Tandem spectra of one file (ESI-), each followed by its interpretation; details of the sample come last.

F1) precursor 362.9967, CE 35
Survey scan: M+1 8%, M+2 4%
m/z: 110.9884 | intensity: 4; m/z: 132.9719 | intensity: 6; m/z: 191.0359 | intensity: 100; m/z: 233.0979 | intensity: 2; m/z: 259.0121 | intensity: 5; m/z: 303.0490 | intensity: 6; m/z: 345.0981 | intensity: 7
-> Reads as inorganic or metal-containing ion. A better scan would help confirm this. RT 16.3 min.

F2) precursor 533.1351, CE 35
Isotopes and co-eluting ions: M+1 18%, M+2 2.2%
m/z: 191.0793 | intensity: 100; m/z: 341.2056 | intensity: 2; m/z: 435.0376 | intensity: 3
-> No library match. Tentative formulas, best first: C31H21N2O7- (82% of fragment height). RT 16.3 min.

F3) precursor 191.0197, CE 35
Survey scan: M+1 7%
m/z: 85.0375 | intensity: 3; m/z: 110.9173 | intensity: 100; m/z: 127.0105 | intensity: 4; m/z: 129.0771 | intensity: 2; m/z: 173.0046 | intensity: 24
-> Ion formula probably C6H7O7-. Much of the strong signal is not assigned to this ion. RT 16.4 min.

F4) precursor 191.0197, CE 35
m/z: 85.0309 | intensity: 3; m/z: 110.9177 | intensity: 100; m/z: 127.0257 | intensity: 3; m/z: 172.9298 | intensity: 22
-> Reads as inorganic or metal-containing ion. The spectrum may be mixed. RT 16.4 min.

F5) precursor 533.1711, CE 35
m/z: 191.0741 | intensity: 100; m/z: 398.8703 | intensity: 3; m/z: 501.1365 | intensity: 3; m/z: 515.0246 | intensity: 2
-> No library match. Tentative formulas, best first: C32H25N2O6- (74% of fragment height). The spectrum may be mixed. RT 16.5 min.

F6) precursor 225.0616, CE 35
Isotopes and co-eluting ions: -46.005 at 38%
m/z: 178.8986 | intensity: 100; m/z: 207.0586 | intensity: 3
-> Composition C7H13O8-; not identified further. A better scan would help confirm this. Much of the strong signal is not assigned to this ion. RT 16.7 min.

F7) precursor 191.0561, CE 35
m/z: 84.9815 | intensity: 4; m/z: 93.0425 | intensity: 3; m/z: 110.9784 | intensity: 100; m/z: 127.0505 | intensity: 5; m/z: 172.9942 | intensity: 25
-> Ion formula probably C7H11O6-. Much of the strong signal is not assigned to this ion. The spectrum may be mixed. RT 16.8 min.

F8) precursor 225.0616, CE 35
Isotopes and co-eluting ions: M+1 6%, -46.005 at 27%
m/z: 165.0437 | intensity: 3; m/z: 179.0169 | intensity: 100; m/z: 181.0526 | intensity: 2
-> Composition C7H13O8-; not identified further. A better scan would help confirm this. Much of the strong signal is not assigned to this ion. RT 16.8 min.

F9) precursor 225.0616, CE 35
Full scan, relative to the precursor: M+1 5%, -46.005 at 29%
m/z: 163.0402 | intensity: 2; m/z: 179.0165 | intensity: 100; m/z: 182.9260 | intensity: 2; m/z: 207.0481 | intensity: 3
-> Composition C7H13O8-; not identified further. A better scan would help confirm this. Much of the strong signal is not assigned to this ion. RT 16.8 min.

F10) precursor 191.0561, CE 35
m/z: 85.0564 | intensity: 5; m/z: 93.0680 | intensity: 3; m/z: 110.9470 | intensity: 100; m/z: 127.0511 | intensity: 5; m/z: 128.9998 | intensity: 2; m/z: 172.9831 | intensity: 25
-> Ion formula probably C7H11O6-. A better scan would help confirm this. Much of the strong signal is not assigned to this ion. The spectrum may be mixed. RT 16.8 min.

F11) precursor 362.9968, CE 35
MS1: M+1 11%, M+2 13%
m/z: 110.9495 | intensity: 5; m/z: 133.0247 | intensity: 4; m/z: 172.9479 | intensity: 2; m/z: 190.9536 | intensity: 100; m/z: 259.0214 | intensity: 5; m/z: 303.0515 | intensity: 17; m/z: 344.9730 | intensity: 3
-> Reads as inorganic or metal-containing ion. A better scan would help confirm this. RT 16.9 min.

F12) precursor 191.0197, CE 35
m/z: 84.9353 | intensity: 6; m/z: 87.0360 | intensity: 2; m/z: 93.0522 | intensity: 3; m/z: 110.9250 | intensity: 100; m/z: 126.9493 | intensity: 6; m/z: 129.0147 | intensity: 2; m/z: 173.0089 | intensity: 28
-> Ion formula probably C6H7O7-. Much of the strong signal is not assigned to this ion. The spectrum may be mixed. RT 16.9 min.

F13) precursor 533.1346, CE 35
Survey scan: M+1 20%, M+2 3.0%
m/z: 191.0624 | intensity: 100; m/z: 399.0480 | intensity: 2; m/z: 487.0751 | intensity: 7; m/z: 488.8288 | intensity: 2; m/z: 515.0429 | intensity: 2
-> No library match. Tentative formulas, best first: C22H31O11P2- (53% of fragment height); C23H25N4O9S- (58% of fragment height). If right, neutral C22H32O11P2, [M-H]-. RT 17.0 min.

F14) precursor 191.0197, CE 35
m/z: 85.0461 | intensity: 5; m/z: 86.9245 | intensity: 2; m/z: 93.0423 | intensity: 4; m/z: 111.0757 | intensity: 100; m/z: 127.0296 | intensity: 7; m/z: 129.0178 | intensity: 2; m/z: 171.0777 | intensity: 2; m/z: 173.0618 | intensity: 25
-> Ion formula probably C6H7O7-. Much of the strong signal is not assigned to this ion. The spectrum may be mixed. RT 17.0 min.

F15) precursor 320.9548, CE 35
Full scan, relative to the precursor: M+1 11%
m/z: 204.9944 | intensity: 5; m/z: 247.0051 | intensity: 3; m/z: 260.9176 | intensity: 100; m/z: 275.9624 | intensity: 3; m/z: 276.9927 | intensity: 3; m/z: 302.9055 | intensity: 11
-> Reads as inorganic or metal-containing ion. RT 17.0 min.

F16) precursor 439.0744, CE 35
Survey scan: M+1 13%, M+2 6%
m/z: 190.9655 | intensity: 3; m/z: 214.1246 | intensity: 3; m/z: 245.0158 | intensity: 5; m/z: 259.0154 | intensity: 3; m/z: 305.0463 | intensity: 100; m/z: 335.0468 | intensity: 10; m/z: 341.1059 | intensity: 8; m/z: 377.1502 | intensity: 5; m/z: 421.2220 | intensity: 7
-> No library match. Tentative formulas, best first: C17H19N4O6S2- (73% of fragment height). RT 17.1 min.

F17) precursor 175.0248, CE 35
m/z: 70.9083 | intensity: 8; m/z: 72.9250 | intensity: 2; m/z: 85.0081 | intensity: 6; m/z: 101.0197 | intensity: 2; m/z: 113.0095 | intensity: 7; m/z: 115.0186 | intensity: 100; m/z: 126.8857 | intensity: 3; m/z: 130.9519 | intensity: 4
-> Ion formula probably C6H7O6-. Much of the strong signal is not assigned to this ion. RT 17.1 min.

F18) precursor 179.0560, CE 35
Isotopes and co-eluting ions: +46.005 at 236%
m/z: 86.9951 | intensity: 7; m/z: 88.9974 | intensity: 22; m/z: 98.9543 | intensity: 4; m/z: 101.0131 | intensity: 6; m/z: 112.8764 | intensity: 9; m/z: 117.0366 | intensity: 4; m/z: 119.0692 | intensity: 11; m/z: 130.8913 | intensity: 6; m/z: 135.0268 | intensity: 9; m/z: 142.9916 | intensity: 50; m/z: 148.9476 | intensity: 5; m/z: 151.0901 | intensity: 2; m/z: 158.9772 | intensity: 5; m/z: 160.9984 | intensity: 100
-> Ion formula probably C6H11O6-. Much of the strong signal is not assigned to this ion. RT 17.2 min.

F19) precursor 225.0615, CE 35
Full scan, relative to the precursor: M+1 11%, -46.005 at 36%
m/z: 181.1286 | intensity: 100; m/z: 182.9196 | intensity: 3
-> Composition C7H13O8-; not identified further. A better scan would help confirm this. Much of the strong signal is not assigned to this ion. RT 17.2 min.

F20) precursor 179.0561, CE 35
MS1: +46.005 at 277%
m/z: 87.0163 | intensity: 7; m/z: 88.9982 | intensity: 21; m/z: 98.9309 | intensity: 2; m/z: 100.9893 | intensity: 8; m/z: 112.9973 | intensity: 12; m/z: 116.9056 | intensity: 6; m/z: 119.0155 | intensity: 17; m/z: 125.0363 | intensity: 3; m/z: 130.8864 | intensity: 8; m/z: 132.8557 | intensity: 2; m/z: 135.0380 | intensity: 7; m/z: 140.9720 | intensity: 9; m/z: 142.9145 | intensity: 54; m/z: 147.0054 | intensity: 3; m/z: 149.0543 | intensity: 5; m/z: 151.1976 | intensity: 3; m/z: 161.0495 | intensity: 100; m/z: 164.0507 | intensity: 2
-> Ion C6H11O6-, likely [M-H]- of C6H12O6; structure open. Much of the strong signal is not assigned to this ion. RT 17.2 min.

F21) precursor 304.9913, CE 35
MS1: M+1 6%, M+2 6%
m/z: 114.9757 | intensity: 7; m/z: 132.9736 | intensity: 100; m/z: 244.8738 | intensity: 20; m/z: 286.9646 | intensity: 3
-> Reads as inorganic or metal-containing ion. RT 17.2 min.

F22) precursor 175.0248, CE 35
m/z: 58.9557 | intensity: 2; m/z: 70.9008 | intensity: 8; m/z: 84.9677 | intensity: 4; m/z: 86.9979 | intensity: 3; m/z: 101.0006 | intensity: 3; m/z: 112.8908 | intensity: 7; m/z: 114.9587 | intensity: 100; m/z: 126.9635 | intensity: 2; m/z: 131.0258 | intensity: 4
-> Ion formula probably C6H7O6-. A better scan would help confirm this. Much of the strong signal is not assigned to this ion. RT 17.3 min.

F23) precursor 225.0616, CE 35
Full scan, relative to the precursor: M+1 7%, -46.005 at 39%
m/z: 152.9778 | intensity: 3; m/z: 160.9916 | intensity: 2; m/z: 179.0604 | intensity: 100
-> Composition C7H13O8-; not identified further. Much of the strong signal is not assigned to this ion. RT 17.3 min.

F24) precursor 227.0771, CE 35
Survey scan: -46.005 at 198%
m/z: 181.0361 | intensity: 100 | ion: C5H9O7- (loss of C2H6O)
-> Ion formula probably C7H15O8-. Another ion of the same compound would help confirm this. RT 17.4 min.

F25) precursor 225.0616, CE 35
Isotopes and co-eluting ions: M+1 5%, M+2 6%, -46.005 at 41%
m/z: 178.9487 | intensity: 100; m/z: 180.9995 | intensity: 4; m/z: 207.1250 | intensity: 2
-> Composition C7H13O8-; not identified further. A better scan would help confirm this. Much of the strong signal is not assigned to this ion. RT 17.4 min.

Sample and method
Listed for the study as a whole: Petroselinum crispum, blank sample
Mass spectrometer: LTQ-FT (Thermo Fisher Scientific)
This injection: treatment: greenhouse grown, 15N labeled; organism: Petroselinum crispum; tissue: shoot; cultivar: Paramount
Project: LC-MS analysis of parsley
